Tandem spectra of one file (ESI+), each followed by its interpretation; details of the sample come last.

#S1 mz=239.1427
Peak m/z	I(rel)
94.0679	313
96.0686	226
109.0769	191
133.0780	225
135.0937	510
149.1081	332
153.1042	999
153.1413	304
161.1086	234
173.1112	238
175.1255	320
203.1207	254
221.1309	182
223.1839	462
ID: Losses from the precursor: H2O to 221.1309, 2 H2O to 203.1207, CH2O2 + H2O to 175.1255, C3H2O3 to 153.1413. Observed at 4.3 min.

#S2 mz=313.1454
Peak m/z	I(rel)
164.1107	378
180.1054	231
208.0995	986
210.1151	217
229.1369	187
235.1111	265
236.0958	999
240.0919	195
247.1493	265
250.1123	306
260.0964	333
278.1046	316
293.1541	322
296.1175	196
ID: Losses from the precursor: NH3 to 296.1175. Observed at 4.4 min.

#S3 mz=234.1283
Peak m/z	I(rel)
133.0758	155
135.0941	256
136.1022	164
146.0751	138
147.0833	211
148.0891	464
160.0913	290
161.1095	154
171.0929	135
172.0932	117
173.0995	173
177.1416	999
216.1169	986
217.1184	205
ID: Losses from the precursor: H2O to 216.1169. Observed at 4.4 min.

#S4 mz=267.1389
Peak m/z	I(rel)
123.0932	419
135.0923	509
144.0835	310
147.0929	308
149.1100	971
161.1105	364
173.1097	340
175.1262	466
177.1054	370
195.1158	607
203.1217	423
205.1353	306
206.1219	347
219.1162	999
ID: Losses from the precursor: CH2O2 + H2O to 203.1217. Candidate ion formulas, none certain: C10H23N2O4S+ (87% of fragment height). Observed at 4.4 min.

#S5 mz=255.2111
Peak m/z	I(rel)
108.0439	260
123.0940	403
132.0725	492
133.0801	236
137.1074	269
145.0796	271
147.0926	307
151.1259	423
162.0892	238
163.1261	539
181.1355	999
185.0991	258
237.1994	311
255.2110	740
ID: Losses from the precursor: H2O to 237.1994. Observed at 4.5 min.

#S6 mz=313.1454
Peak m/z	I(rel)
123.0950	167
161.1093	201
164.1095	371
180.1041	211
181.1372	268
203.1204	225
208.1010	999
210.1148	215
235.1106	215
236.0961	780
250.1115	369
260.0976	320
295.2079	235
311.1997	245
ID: No annotation. Observed at 4.5 min.

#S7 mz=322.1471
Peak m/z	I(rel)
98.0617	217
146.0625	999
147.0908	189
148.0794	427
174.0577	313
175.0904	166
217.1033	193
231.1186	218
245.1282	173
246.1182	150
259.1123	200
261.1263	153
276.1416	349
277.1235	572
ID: Losses from the precursor: CH2O2 to 276.1416. Candidate ion formulas, none certain: C17H24NO3S+ (62% of fragment height). If right, neutral C17H23NO3S, [M+H]+. Assuming C17H24NO3S+: main product ions: 277.1235 C16H21O2S+, 276.1416 C16H22NOS+, 231.1186 C15H19S+, 217.1033 C14H17S+, 174.0577 C7H12NO2S+, 148.0794 C6H14NOS+, 146.0625 C6H12NOS+. Observed at 4.5 min.

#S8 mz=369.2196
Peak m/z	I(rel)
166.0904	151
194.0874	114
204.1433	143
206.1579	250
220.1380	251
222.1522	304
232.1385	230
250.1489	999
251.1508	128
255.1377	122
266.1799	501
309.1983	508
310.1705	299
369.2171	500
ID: Losses from the precursor: C2H4O2 to 309.1983. Candidate ion formulas, none certain: C19H33N2O3S+ (76% of fragment height). Observed at 4.6 min.

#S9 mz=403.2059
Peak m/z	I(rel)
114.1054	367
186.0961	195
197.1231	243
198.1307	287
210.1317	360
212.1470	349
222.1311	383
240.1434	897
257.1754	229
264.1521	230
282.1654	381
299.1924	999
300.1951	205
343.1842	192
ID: Losses from the precursor: C2H4O2 to 343.1842. Observed at 4.6 min.

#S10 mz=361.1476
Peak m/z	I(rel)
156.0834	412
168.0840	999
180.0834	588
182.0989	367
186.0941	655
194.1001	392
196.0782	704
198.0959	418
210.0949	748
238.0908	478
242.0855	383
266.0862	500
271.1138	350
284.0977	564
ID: Not annotated. Observed at 4.6 min.

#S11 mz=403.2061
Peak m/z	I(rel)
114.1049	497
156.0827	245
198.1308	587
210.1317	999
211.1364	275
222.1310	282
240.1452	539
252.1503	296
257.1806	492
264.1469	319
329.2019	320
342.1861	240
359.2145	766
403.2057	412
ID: Losses from the precursor: CO2 to 359.2145. Observed at 4.7 min.

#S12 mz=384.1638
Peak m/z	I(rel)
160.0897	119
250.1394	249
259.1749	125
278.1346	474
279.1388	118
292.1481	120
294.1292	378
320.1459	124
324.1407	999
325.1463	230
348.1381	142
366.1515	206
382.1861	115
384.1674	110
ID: Losses from the precursor: H2O to 366.1515, C2H4O2 to 324.1407, CH2O2 + H2O to 320.1459. Observed at 4.7 min.

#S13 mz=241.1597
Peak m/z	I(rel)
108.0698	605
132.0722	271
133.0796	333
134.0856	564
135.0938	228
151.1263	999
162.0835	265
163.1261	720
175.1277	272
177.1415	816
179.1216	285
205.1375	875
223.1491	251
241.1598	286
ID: Losses from the precursor: H2O to 223.1491, 2 H2O to 205.1375. Observed at 4.7 min.

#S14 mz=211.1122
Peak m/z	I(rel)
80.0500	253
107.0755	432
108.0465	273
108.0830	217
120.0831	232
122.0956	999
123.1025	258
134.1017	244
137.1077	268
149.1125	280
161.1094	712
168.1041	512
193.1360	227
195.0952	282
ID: Low-mass fragments fit 137.1077 C8H13N2+. Observed at 4.7 min.

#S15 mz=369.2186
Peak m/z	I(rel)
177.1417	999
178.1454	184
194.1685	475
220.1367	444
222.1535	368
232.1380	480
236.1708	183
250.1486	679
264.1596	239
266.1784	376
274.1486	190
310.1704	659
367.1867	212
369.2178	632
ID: Candidate ion formulas, none certain: C19H33N2O3S+ (75% of fragment height). Observed at 4.8 min.

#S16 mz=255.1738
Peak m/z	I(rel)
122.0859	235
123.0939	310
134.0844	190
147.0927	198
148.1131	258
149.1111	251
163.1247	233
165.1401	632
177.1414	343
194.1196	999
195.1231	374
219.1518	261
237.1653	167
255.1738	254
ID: Losses from the precursor: 2 H2O to 219.1518. Observed at 4.8 min.

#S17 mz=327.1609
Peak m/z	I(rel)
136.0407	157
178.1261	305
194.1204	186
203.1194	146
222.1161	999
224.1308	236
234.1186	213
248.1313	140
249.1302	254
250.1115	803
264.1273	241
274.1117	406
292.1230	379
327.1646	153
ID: Losses from the precursor: H2O + NH3 to 292.1230. Observed at 4.8 min.

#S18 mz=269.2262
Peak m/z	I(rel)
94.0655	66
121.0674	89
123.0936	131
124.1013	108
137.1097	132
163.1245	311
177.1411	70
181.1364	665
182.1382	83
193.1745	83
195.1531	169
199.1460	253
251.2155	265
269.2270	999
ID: Losses from the precursor: H2O to 251.2155. Observed at 4.9 min.

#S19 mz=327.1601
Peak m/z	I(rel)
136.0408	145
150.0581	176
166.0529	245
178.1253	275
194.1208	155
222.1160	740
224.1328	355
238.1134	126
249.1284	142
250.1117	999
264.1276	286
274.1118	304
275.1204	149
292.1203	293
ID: No annotation. Observed at 4.9 min.

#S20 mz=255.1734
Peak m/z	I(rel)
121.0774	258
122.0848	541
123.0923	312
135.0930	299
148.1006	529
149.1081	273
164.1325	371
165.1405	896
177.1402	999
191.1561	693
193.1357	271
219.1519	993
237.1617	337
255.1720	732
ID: Losses from the precursor: H2O to 237.1617, 2 H2O to 219.1519, CH2O2 + H2O to 191.1561. Observed at 4.9 min.

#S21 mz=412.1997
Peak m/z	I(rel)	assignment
105.0760	205
120.0842	329
160.0811	225
182.0965	477	C13H12N+
210.0934	355
255.1125	298	C15H15N2O2+
307.1469	381
308.1495	243	C17H18N5O+
352.1653	303	C20H22N3O3+
353.1505	887	C20H21N2O4+
354.1552	226
393.1730	366
410.2079	234
412.2012	999	C21H26N5O4+ precursor
ID: C21H26N5O4+; most likely C21H25N5O4 as [M+H]+. No structure assigned. Likely class: Carboxylic acids and derivatives. This scan alone may not settle the call. (p = 0.75). Observed at 5.2 min.

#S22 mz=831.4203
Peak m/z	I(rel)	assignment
222.1133	191	C12H16NO3+
223.1168	19
293.1858	94	C16H25N2O3+
294.1907	25
356.1468	23
358.1653	91	C20H24NO5+
429.2417	21
513.3037	17
593.2880	18
667.3706	23
695.3689	60
696.3706	26
829.4009	54
831.4186	999	C45H59N4O11+ precursor
ID: Tentative composition C45H59N4O11+. (p = 0.61). Observed at 5.3 min.

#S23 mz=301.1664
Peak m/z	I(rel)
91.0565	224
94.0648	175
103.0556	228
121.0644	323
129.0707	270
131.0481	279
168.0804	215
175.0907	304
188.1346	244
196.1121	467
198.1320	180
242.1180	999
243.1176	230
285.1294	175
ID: Low-mass fragments fit 129.0707 C10H9+, 94.0648 C6H8N+. Observed at 5.4 min.

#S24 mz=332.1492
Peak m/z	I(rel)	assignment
120.0802	358	C8H10N+
129.0685	341	C10H9+
156.0800	434	C11H10N+
158.0978	265
168.0823	328
208.1160	309
212.1066	336	C14H14NO+
224.1074	751	C15H14NO+
230.1129	336
236.1064	276	C16H14NO+
242.1178	497	C15H16NO2+
254.1145	584	C13H18O5+•
262.1373	262
272.1278	999	C16H18NO3+
ID: C18H22NO5+; most likely C18H21NO5 as [M+H]+. No structure assigned. (p = 0.83). Observed at 5.6 min.
Candidates for C18H21NO5 [M+H]+, with the chance of each: COC1C=CC2=CC(=O)N3CCC4=C(CC5(OCCO5)OC4)C23C1 (0.06); CC(=O)OC1CCC2N3CCC2(c2cc4c(cc2C3)OCO4)C1O (0.05); COC(=O)C1(CC2CO2)c2ccccc2N2C(=O)CCC(C)(O)C21 (0.03); something else (0.86)

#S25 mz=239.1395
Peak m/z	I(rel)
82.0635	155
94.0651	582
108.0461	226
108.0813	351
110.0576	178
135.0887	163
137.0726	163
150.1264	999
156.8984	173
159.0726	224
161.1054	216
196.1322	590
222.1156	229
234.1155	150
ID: Tentative composition C12H19N2O3+. Observed at 5.7 min.

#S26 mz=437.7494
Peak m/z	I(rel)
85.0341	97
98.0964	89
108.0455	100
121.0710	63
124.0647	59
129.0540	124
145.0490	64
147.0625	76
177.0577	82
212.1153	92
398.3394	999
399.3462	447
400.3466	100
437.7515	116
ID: Low-mass fragments fit 108.0455 C6H6NO+, 98.0964 C6H12N+. Observed at 5.9 min.

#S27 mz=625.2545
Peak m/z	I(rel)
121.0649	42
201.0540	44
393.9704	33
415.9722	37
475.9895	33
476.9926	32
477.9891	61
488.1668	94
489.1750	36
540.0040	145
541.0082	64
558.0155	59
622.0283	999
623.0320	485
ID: Tentative composition C36H37N2O8+. Some main peaks are unassigned, so the spectrum may be mixed. Observed at 6.2 min.

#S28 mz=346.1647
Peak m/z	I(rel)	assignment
155.0792	268
156.0797	999	C11H10N+
157.0866	273	C8H13O3+
168.0806	575	C12H10N+
182.0907	302
185.0823	298	C12H11NO+•
210.1267	759	C15H16N+
222.1329	263
228.1372	263	C15H18NO+
240.1357	724	C13H20O4+•
244.1313	255	C15H18NO2+
256.1333	719	C16H18NO2+
282.1501	506	C18H20NO2+
286.1439	441	C17H20NO3+
ID: C19H24NO5+; most likely C19H23NO5 as [M+H]+. No structure assigned. (p = 0.75). Observed at 6.3 min.

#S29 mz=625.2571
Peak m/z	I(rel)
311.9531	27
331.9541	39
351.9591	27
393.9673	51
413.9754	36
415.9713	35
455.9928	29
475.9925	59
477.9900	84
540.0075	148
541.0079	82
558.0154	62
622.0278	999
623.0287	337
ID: Tentative composition C36H37N2O8+. Some main peaks are unassigned, so the spectrum may be mixed. Observed at 6.3 min.

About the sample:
Source: Solanum tuberosum
Acquired on: maXis Impact
Flesh color: White
Method: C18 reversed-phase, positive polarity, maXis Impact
Treatment: Chips
Material: potato tuber
Strain: Russet Burbank
Study: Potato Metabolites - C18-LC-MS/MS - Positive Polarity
Keywords: Potato metabolites
